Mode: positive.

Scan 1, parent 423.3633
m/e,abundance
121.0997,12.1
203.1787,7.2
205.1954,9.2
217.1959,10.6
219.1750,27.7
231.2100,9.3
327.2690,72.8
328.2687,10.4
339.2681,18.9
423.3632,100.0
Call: Ion C30H47O+, likely [M+H]+ of C30H46O; structure open. (p = 0.85). It comes off at 6.0 min.
Peaks: 423.3632 precursor | 339.2681 C24H35O+ loss of C6H12 | 327.2690 C23H35O+ loss of C7H12 | 231.2100 C17H27+ loss of C13H20O | 219.1750 C15H23O+ | 217.1959 C16H25+ | 205.1954 C15H25+ | 203.1787 C15H23+ | 121.0997 C9H13+

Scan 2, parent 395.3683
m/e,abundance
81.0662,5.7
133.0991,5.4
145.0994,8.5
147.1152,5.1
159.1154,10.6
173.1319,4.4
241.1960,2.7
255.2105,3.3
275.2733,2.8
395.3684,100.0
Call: Ion formula probably C29H47+. Class: Steroids and steroid derivatives. (p = 0.88). It comes off at 6.0 min.
Peaks: 395.3684 precursor | 275.2733 C20H35+ loss of C9H12 | 255.2105 C19H27+ loss of C10H20 | 241.1960 C18H25+ loss of C11H22 | 173.1319 C13H17+ | 159.1154 C12H15+ | 147.1152 C11H15+ | 145.0994 C11H13+ | 133.0991 C10H13+
Possible structures (probability): Ikshusterol, CCC(CCC(C)C1CCC2C3C(O)C=C4CC(O)CCC4(C)C3CCC12C)C(C)C as [M+H-2H2O]+ (0.19) | Stigmast-4-ene-3,6-diol, CCC(CCC(C)C1CCC2C3CC(O)C4=CC(O)CCC4(C)C3CCC12C)C(C)C as [M+H-2H2O]+ (0.04) | CCC(CCC(C)C1CCC2C3C=CC4=CC=CCC4(C)C3CCC12C)C(C)C as [M+H]+ (0.04) | not listed (0.73)

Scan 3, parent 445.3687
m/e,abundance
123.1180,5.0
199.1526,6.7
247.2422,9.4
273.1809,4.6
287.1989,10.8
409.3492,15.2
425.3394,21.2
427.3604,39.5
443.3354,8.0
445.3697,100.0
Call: Ion formula probably C29H49O3+. It comes off at 5.7 min.

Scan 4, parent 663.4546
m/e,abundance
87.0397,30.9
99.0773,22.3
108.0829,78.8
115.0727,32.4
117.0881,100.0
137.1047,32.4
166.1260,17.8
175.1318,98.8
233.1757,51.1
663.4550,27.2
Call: Composition C42H64O4P+; not identified further. This scan alone may not settle the call. Much of the strong signal is not assigned to this ion. It comes off at 6.3 min.

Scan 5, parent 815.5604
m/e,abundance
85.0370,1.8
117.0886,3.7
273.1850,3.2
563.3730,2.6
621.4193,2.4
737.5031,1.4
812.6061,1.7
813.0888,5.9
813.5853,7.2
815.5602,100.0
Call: Ion formula probably C46H81NaO8P+. Another ion of the same compound would help confirm this. It comes off at 6.4 min.

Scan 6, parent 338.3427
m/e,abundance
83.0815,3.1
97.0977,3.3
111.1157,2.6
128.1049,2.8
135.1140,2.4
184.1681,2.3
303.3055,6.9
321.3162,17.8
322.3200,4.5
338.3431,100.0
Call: A weak lead: FA 22:1 amide, C22H43NO, [M+H]+. (p = 0.50). It comes off at 5.9 min.
Peaks: 338.3431 precursor | 321.3162 C22H41O+ loss of NH3 | 303.3055 C22H39+ loss of H2O + NH3 | 184.1681 C11H22NO+ loss of C11H22 | 128.1049 C7H14NO+ | 111.1157 C8H15+

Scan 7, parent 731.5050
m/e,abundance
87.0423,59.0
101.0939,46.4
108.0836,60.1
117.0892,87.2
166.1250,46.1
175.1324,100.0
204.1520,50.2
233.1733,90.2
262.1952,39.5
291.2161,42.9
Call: Ion formula probably C41H73NaO7P+. Another ion of the same compound would help confirm this. It comes off at 6.1 min.

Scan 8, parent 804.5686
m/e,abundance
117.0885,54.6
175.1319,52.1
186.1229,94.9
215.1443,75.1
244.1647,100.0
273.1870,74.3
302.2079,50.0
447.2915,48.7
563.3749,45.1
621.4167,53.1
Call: Unassigned. It comes off at 6.4 min.

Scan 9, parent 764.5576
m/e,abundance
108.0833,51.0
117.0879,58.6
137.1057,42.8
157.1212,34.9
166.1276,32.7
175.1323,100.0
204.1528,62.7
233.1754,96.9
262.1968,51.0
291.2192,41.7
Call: Ion formula probably C42H79NNaO9+. Another ion of the same compound would help confirm this. It comes off at 6.2 min.

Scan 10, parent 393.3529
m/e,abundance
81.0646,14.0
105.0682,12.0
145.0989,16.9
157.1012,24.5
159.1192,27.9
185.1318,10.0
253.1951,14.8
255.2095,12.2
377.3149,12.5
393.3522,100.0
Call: Composition C29H45+; not identified further. This scan alone may not settle the call. It comes off at 5.7 min.

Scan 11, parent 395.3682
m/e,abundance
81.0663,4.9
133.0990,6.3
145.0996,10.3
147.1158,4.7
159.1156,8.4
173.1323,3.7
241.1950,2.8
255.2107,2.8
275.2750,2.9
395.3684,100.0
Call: Ion formula probably C29H47+. Class: Steroids and steroid derivatives. (p = 0.88). It comes off at 6.0 min.
Peaks: 395.3684 precursor | 275.2750 C20H35+ loss of C9H12 | 255.2107 C19H27+ loss of C10H20 | 241.1950 C18H25+ loss of C11H22 | 173.1323 C13H17+ | 159.1156 C12H15+ | 147.1158 C11H15+ | 145.0996 C11H13+ | 133.0990 C10H13+
Possible structures (probability): Ikshusterol, CCC(CCC(C)C1CCC2C3C(O)C=C4CC(O)CCC4(C)C3CCC12C)C(C)C as [M+H-2H2O]+ (0.19) | Stigmast-4-ene-3,6-diol, CCC(CCC(C)C1CCC2C3CC(O)C4=CC(O)CCC4(C)C3CCC12C)C(C)C as [M+H-2H2O]+ (0.04) | CCC(CCC(C)C1CCC2C3C=CC4=CC=CCC4(C)C3CCC12C)C(C)C as [M+H]+ (0.04) | not listed (0.73)

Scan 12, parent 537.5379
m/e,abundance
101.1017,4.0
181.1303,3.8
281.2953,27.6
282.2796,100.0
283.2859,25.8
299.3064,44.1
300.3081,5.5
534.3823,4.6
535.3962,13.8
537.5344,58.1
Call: [M+H]+ of C34H68N2O2; a weak lead is N-[2-(hexadecanoylamino)ethyl]hexadecanamide, CCCCCCCCCCCCCCCC(=O)NCCNC(=O)CCCCCCCCCCCCCCC or something close to it. Class: Fatty Acyls. (p = 0.64). It comes off at 6.0 min.
Peaks: 537.5344 precursor | 299.3064 C18H39N2O+ | 282.2796 C18H36NO+ | 281.2953 C18H37N2+
Possible structures for C34H68N2O2 [M+H]+ (probability): N-[2-(hexadecanoylamino)ethyl]hexadecanamide, CCCCCCCCCCCCCCCC(=O)NCCNC(=O)CCCCCCCCCCCCCCC (0.64) | not listed (0.36)

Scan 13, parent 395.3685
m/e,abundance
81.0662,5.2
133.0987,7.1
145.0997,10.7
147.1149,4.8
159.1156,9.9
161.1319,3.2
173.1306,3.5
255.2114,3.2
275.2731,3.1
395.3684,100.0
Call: Ion formula probably C29H47+. Class: Steroids and steroid derivatives. (p = 0.88). It comes off at 6.0 min.
Peaks: 395.3684 precursor | 275.2731 C20H35+ loss of C9H12 | 255.2114 C19H27+ loss of C10H20 | 173.1306 C13H17+ | 161.1319 C12H17+ | 159.1156 C12H15+ | 147.1149 C11H15+ | 145.0997 C11H13+
Possible structures (probability): Ikshusterol, CCC(CCC(C)C1CCC2C3C(O)C=C4CC(O)CCC4(C)C3CCC12C)C(C)C as [M+H-2H2O]+ (0.19) | Stigmast-4-ene-3,6-diol, CCC(CCC(C)C1CCC2C3CC(O)C4=CC(O)CCC4(C)C3CCC12C)C(C)C as [M+H-2H2O]+ (0.04) | CCC(CCC(C)C1CCC2C3C=CC4=CC=CCC4(C)C3CCC12C)C(C)C as [M+H]+ (0.04) | not listed (0.73)

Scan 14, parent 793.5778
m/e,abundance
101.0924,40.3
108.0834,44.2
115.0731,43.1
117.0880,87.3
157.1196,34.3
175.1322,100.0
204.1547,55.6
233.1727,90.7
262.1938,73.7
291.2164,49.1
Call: Ion formula probably C44H83NaO8P+. Another ion of the same compound would help confirm this. It comes off at 6.3 min.

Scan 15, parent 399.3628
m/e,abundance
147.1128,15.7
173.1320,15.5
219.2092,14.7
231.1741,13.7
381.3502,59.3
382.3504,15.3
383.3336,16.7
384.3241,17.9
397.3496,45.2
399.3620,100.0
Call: Ion formula probably C28H47O+. It comes off at 5.8 min.

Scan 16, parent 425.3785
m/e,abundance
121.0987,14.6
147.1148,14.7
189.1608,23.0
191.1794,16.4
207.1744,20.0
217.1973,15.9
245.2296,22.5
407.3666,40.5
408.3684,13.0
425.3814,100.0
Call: Precursor loses H2O to 407.3666. It comes off at 5.9 min.

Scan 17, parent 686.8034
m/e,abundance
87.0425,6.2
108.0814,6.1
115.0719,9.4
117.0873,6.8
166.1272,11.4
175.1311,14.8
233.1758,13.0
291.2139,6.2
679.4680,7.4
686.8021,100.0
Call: By mass alone: 108.0814 C7H10N+, 87.0425 C4H7O2+. It comes off at 6.3 min.

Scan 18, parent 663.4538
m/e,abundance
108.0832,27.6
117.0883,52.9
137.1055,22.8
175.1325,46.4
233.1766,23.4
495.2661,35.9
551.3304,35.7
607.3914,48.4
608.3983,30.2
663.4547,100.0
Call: Composition C42H64O4P+; not identified further. This scan alone may not settle the call. It comes off at 6.4 min.

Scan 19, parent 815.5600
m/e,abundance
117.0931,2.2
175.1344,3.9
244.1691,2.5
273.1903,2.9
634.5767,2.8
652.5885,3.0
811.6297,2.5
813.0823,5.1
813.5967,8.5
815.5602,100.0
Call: Ion formula probably C46H81NaO8P+. Another ion of the same compound would help confirm this. It comes off at 6.3 min.

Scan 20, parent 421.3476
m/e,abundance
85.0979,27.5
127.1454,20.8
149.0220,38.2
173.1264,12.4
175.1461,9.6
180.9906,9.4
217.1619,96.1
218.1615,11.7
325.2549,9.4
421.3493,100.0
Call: Ion formula probably C30H45O+. This scan alone may not settle the call. Much of the strong signal is not assigned to this ion. It comes off at 6.2 min.

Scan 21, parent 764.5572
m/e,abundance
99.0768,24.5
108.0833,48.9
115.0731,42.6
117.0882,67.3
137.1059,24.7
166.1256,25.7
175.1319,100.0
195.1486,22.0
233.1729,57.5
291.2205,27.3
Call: Ion formula probably C42H79NNaO9+. Another ion of the same compound would help confirm this. Much of the strong signal is not assigned to this ion. It comes off at 6.2 min.

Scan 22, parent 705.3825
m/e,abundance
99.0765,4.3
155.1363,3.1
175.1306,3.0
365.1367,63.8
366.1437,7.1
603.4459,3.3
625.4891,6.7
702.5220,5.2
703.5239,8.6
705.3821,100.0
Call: Tentative formulas, best first: C38H57O12+ (47% of fragment height). It comes off at 6.2 min.

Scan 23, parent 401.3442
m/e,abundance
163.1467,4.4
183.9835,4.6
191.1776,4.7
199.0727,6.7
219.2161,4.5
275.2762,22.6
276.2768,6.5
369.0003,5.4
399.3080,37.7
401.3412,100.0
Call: Ion formula probably C27H45O2+. This scan alone may not settle the call. It comes off at 6.0 min.

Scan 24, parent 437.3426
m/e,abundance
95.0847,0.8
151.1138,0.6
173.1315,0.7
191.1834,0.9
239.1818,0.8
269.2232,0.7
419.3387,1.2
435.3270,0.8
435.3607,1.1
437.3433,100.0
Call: Ion formula probably C30H45O2+. This scan alone may not settle the call. It comes off at 5.7 min.

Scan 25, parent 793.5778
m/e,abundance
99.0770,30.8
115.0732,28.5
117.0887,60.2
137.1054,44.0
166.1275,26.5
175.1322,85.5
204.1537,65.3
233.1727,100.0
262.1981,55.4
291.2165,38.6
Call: Ion formula probably C44H83NaO8P+. Another ion of the same compound would help confirm this. It comes off at 6.3 min.

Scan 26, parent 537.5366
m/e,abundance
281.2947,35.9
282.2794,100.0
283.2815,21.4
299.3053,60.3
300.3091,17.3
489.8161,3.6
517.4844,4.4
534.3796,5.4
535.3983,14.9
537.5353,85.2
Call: [M+H]+ of C34H68N2O2; a weak lead is N-[2-(hexadecanoylamino)ethyl]hexadecanamide, CCCCCCCCCCCCCCCC(=O)NCCNC(=O)CCCCCCCCCCCCCCC or something close to it. Class: Fatty Acyls. (p = 0.65). It comes off at 6.0 min.
Peaks: 537.5353 precursor | 299.3053 C18H39N2O+ | 282.2794 C18H36NO+ | 281.2947 C18H37N2+
Possible structures for C34H68N2O2 [M+H]+ (probability): N-[2-(hexadecanoylamino)ethyl]hexadecanamide, CCCCCCCCCCCCCCCC(=O)NCCNC(=O)CCCCCCCCCCCCCCC (0.65) | not listed (0.35)

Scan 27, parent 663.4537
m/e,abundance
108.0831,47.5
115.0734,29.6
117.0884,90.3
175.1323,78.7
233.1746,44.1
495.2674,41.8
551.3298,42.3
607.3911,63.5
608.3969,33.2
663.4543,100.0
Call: Composition C42H64O4P+; not identified further. This scan alone may not settle the call. It comes off at 6.3 min.

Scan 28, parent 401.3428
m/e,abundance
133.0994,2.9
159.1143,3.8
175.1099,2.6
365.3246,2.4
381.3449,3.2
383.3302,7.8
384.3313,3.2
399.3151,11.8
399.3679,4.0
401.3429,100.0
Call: Ion formula probably C27H45O2+. It comes off at 5.8 min.

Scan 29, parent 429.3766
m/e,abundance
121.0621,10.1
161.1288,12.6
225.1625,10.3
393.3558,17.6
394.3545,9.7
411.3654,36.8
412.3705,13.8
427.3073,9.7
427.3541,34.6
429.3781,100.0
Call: Precursor loses H2O to 411.3654, 2 H2O to 393.3558. It comes off at 6.0 min.

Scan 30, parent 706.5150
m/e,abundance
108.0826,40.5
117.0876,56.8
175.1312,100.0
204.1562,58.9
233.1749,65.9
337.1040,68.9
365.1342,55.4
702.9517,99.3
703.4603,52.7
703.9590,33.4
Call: Ion formula probably C41H73NO6P+. Another ion of the same compound would help confirm this. Much of the strong signal is not assigned to this ion. It comes off at 5.9 min.

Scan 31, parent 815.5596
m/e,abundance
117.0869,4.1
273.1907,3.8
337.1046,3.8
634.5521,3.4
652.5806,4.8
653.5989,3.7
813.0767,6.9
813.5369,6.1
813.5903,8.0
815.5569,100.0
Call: Ion formula probably C46H81NaO8P+. Another ion of the same compound would help confirm this. It comes off at 6.3 min.

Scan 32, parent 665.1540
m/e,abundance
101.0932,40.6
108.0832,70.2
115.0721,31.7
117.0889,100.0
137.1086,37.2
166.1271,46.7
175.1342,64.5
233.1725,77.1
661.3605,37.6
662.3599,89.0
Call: No annotation. It comes off at 6.1 min.

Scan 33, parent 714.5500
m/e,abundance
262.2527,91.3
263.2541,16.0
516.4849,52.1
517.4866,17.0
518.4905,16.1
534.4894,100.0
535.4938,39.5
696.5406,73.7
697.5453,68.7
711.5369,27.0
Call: A weak lead: HexCer 34:2;O3, C40H75NO9, [M+H]+. (p = 0.58). It comes off at 6.1 min.
Peaks: 696.5406 C40H74NO8+ loss of H2O | 534.4894 C34H64NO3+ loss of C6H12O6 | 262.2527 C18H32N+

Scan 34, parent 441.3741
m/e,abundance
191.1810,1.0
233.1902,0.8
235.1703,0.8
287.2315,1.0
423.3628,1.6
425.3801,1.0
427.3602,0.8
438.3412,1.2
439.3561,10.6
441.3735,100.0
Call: Composition C30H49O2+; not identified further. It comes off at 5.8 min.

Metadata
Species: Homo sapiens
Instrument: maXis
Material: skin
Clinical group: healthy
Title: DrugMetabolism
Repository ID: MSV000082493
